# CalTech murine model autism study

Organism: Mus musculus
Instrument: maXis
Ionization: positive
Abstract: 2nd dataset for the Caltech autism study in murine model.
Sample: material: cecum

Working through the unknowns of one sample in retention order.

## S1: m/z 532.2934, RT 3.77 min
DOMINANT	478.260 [C26H40NO5S+]
INTERMEDIATE	126.021 [C2H8NO3S+], 253.197 [C16H29S+], 307.240 [C23H31+], 335.232, 460.249 [C26H38NO4S+], 479.264, 496.273 [C26H42NO6S+], 497.276, 514.282 [C26H44NO7S+], 532.286
MINOR	171.115, 185.132 [C14H17+], 480.263
ID: Tentatively CC(CC(O)C(=O)NCCS(=O)(=O)O)C1CCC2C3C(O)CC4CC(O)CCC4(C)C3CC(O)C12C or a related isomer (C26H45NO8S, [M+H]+). Class: Steroids and steroid derivatives. Confidence 0.51.
Possible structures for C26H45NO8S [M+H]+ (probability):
0.16 CC(CC(O)C(=O)NCCS(=O)(=O)O)C1CCC2C3C(O)CC4CC(O)CCC4(C)C3CC(O)C12C
0.03 CC(CC(O)C(=O)NCCS(=O)(=O)O)C1CC(O)C2C3C(O)CC4CC(O)CCC4(C)C3CCC12C
0.81 none of these

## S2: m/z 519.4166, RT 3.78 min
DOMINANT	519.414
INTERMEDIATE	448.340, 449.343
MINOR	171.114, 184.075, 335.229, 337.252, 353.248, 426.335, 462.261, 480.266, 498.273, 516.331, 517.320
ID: No confident match or formula.

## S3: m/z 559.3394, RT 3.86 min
DOMINANT	461.375 [C28H49N2O3+]
INTERMEDIATE	425.352 [C25H49N2OS+], 443.360, 462.378, 479.382 [C28H51N2O4+], 557.393, 559.332
MINOR	408.330, 426.354, 444.360, 462.322, 463.377, 540.226, 556.287
ID: Ion C28H51N2O7S+, likely [M+H]+ of C28H50N2O7S; structure open. Class: Steroids and steroid derivatives. Confidence 0.88.
Possible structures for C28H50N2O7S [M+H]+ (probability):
0.17 CC(CCC(=O)NCCCCN)C1CCC2C3C(O)CC4CC(OS(=O)(=O)O)CCC4(C)C3CC(O)C12C (in silico)
0.04 CC(CCC(=O)NCCCCN)C1CCC2C3C(O)CC4CC(O)CCC4(C)C3CC(OS(=O)(=O)O)C12C (in silico)
0.03 CC(CCC(=O)NCCCCN)C1CCC2C3C(OS(=O)(=O)O)CC4CC(O)CCC4(C)C3CC(O)C12C (in silico)
0.76 none of these

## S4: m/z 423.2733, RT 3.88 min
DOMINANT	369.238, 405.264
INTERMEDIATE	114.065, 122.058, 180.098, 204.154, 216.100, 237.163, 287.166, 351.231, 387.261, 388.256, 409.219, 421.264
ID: Ion formula probably C24H39O6+.

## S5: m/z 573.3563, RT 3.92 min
DOMINANT	475.390 [C29H51N2O3+]
INTERMEDIATE	439.374 [C27H51O4+], 457.381 [C26H53N2O2S+], 476.395, 493.399 [C29H53N2O4+]
MINOR	120.080 [C8H10N+], 127.075 [C7H11O2+], 229.123 [C15H17O2+], 440.367, 458.379, 494.412, 570.253, 571.304, 571.413
ID: Ion C29H53N2O7S+, likely [M+H]+ of C29H52N2O7S; structure open. Class: Steroids and steroid derivatives. This scan alone may not settle the call. Confidence 0.90.
Possible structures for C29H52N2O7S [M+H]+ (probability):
0.13 CC(CCC(=O)NCCCCCN)C1CCC2C3C(O)CC4CC(OS(=O)(=O)O)CCC4(C)C3CC(O)C12C (in silico)
0.87 none of these

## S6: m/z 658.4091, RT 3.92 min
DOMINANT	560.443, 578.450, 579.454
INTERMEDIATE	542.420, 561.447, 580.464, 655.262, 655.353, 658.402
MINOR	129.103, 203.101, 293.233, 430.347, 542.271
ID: Losses from the precursor: SO3 to 578.450. By mass alone: 129.103 C6H13N2O+.

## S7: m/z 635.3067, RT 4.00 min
DOMINANT	339.130 [C14H19N4O6+], 603.282 [C33H39N4O7+], 635.311 [precursor]
INTERMEDIATE	86.099, 279.115 [C22H15+], 309.121, 337.118 [C19H17N2O4+], 338.126 [C22H16N3O+], 371.158, 462.206 [C31H28NO3+], 478.201 [C31H28NO4+], 536.246, 537.242 [C33H33N2O5+], 604.282
ID: Ion formula probably C34H43N4O8+. This scan alone may not settle the call. Confidence 0.66.
Possible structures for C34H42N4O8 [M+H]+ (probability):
0.13 CCC1=C(C)C(Cc2[nH]c(C3c4[nH]c(CC5NC(=O)C(C)=C5CCO)c(C)c4C(=O)C3C(=O)OC)c(CCC(=O)O)c2C)NC1=O (in silico)
0.87 none of these

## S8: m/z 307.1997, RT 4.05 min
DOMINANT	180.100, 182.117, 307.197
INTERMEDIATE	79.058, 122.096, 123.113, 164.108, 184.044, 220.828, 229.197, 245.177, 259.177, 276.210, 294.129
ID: By mass alone: 122.096 C8H12N+.

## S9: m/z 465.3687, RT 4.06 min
DOMINANT	465.369 [precursor]
INTERMEDIATE	394.312 [C27H40NO+], 412.319 [C27H42NO2+], 429.346 [C27H45N2O2+], 430.330 [C27H44NO3+], 447.357 [C27H47N2O3+], 463.389
MINOR	158.118 [C8H16NO2+], 337.255 [C24H33O+], 411.329, 446.370, 448.345, 449.350, 463.272
ID: Ion C27H49N2O4+, likely [M+NH4]+ of C27H45NO4; structure open. Class: Steroids and steroid derivatives. Confidence 0.84.
Possible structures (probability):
0.30 CC(CCC(=O)NC1CC1)C1CCC2C3C(O)CC4CC(O)CCC4(C)C3CC(O)C12C as [M+NH4]+
0.22 1,3-diaminopropane-CA, CC(CCC(=O)NCCCN)C1CCC2C3C(O)CC4CC(O)CCC4(C)C3CC(O)C12C as [M+H]+
0.09 C=CCNC(=O)CCC(C)C1CCC2C3C(O)CC4CC(O)CCC4(C)C3CC(O)C12C as [M+NH4]+
0.07 CNCCNC(=O)CCC(C)C1CCC2C3C(O)CC4CC(O)CCC4(C)C3CC(O)C12C as [M+H]+
0.32 none of these

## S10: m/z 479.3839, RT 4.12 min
DOMINANT	479.386 [precursor]
INTERMEDIATE	425.353 [C28H45N2O+], 443.362 [C28H47N2O2+], 461.371 [C28H49N2O3+]
MINOR	119.087, 209.134 [C16H17+], 227.145, 337.251, 359.167, 408.327 [C28H42NO+], 426.350, 444.368, 462.350, 477.269
ID: Tentatively Putrescine-CA, CC(CCC(=O)NCCCCN)C1CCC2C3C(O)CC4CC(O)CCC4(C)C3CC(O)C12C or a related isomer (C28H50N2O4, [M+H]+). Class: Steroids and steroid derivatives. Confidence 0.58.
Possible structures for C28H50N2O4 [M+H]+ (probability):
0.14 Putrescine-CA, CC(CCC(=O)NCCCCN)C1CCC2C3C(O)CC4CC(O)CCC4(C)C3CC(O)C12C
0.08 CC(CCC(=O)NCCCCN)C1CCC2C3C(O)C(O)C4CC(O)CCC4(C)C3CCC12C (in silico)
0.05 CC(CCC(=O)NCCN(C)C)C1CCC2C3C(O)CC4CC(O)CCC4(C)C3CC(O)C12C
0.73 none of these

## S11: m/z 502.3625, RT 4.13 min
DOMINANT	502.364 [precursor]
INTERMEDIATE	448.330 [C29H42N3O+], 466.341 [C29H44N3O2+]
MINOR	159.117 [C12H15+], 171.116 [C13H15+], 420.708, 447.251, 467.336, 482.317, 484.353 [C29H46N3O3+], 485.343, 500.205, 500.266, 500.360
ID: Ion formula probably C29H48N3O4+. Confidence 0.58.

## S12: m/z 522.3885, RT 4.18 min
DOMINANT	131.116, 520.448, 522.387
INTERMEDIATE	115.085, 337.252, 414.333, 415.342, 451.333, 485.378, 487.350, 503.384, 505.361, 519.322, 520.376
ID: Ion formula probably C29H52N3O5+. This scan alone may not settle the call.

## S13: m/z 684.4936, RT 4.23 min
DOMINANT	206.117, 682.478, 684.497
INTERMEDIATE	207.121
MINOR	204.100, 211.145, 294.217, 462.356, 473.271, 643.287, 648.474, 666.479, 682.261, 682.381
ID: Formula candidates: C36H72NNaO7P+ (77% of fragment height); C40H66N3O6+ (73% of fragment height). If right, neutral C36H72NO7P, [M+Na]+. Assuming C36H72NNaO7P+: peaks explained: 666.479 C36H70NNaO6P+, 462.356 C26H49NNaO4+, 206.117 C12H16NO2+.

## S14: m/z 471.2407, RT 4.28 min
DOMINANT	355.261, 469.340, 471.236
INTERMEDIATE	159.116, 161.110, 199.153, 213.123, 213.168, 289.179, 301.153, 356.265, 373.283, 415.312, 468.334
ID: Ion formula probably C24H39O7S+. This scan alone may not settle the call. Much of the strong signal is not assigned to this ion.

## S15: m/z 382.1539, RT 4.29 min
DOMINANT	182.050, 250.111, 382.154 [precursor]
INTERMEDIATE	182.027 [C8H8NO2S+], 206.120 [C9H20NO2S+], 208.095, 250.020, 250.084, 251.112, 314.261, 315.733, 316.239
MINOR	159.118, 206.096
ID: Ion C16H24N5O4S+, likely [M+H]+ of C16H23N5O4S; structure open. Confidence 0.75.
Possible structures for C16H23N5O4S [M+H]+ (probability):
0.38 CSc1nc(NCC=C(C)C)c2ncn(C3OC(CO)C(O)C3O)c2n1
0.06 CSc1nc2c(NCC=C(C)C)ncnc2n1C1OC(CO)C(O)C1O
0.06 C=C(C)CCNc1nc(SC)nc2c1ncn2C1OC(CO)C(O)C1O
0.50 none of these

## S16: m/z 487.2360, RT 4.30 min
DOMINANT	371.258 [C21H39O3S+]
INTERMEDIATE	335.236, 353.249 [C21H37O2S+], 372.261, 389.268 [C24H37O4+]
MINOR	119.086 [C9H11+], 133.102 [C10H13+], 185.131 [C14H17+], 211.148 [C16H19+], 245.150, 355.267 [C21H39O2S+], 429.247 [C22H37O8+], 485.248, 485.321
ID: Ion C24H39O8S+, likely [M+H]+ of C24H38O8S; structure open. Class: Steroids and steroid derivatives. Confidence 0.83.

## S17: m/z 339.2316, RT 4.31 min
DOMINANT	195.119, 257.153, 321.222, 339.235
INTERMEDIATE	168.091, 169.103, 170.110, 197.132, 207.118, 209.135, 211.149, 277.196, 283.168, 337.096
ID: Losses from the precursor: H2O to 321.222, C4H8 to 283.168.

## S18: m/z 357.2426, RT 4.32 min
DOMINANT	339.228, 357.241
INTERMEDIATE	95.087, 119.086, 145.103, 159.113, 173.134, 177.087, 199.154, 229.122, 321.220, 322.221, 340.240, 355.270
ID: The ion is C23H33O3+.

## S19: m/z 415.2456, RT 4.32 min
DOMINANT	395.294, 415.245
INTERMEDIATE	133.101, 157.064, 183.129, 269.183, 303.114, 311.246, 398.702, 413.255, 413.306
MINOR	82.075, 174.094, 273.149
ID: The ion is C23H36NaO5+. Another ion of the same compound would help confirm this.

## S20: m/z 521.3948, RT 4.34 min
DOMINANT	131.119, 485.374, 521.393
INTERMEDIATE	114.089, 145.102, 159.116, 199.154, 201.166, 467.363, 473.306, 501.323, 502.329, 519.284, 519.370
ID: Ion formula probably C30H53N2O5+.

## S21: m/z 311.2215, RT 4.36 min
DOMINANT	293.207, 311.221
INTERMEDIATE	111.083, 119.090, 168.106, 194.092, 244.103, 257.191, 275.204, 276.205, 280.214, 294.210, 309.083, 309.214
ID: Ion formula probably C18H31O4+. Much of the strong signal is not assigned to this ion.

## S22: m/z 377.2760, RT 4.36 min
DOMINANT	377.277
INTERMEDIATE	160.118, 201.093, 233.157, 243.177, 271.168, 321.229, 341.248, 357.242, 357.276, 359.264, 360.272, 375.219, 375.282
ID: Ion formula probably C22H37N2O3+. This scan alone may not settle the call.

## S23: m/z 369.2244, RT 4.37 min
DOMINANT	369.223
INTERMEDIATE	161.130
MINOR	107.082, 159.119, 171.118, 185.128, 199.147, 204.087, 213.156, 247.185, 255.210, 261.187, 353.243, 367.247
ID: The ion is C18H34NaO6+. Another ion of the same compound would help confirm this.

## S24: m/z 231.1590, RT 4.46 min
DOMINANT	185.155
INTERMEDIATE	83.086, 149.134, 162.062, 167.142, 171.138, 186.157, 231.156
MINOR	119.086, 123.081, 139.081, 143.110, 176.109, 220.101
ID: The ion is C12H23O4+. This scan alone may not settle the call.

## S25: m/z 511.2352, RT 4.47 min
DOMINANT	413.269 [C24H38NaO4+]
INTERMEDIATE	184.072, 414.270, 431.280
MINOR	161.132 [C12H17+], 395.243, 397.311, 398.248, 412.249, 415.274, 472.259, 475.339, 508.310, 509.364
ID: Ion C24H40NaO8S+, likely [M+Na]+ of C24H40O8S; structure open. Confidence 0.81.

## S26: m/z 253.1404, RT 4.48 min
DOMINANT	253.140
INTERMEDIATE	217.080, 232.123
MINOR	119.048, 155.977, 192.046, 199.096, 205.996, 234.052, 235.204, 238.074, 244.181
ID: The ion is C12H22NaO4+. Another ion of the same compound would help confirm this.

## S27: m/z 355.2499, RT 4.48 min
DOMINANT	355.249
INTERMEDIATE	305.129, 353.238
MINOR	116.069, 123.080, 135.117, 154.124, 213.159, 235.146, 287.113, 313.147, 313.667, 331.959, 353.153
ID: By mass alone: 154.124 C9H16NO+, 135.117 C10H15+, 116.069 C5H10NO2+.

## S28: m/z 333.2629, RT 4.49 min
DOMINANT	279.231 [C18H31O2+], 297.242 [C18H33O3+]
INTERMEDIATE	95.085 [C7H11+], 109.098, 123.120, 149.057, 150.063, 251.237 [C17H31O+], 261.221 [C18H29O+], 277.208, 280.236, 299.249, 331.230, 333.258
ID: Ion C18H37O5+, likely [M+H]+ of C18H36O5; structure open. Class: Fatty Acyls. Confidence 0.80.

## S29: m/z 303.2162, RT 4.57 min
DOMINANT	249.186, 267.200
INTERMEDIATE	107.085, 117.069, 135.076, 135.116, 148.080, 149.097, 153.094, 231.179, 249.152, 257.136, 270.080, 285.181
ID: Ion formula probably C16H31O5+. Much of the strong signal is not assigned to this ion.
